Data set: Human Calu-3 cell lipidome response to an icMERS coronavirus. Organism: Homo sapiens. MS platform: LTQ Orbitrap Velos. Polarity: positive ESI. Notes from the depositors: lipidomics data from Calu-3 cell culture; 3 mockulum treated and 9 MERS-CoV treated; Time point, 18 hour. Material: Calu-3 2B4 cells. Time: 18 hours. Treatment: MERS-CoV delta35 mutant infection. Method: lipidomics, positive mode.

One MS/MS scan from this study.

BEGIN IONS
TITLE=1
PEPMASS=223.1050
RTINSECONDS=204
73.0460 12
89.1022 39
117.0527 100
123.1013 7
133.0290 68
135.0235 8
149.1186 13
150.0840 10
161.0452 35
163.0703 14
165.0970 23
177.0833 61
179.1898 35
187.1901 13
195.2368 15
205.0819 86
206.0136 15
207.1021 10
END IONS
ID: No annotation.
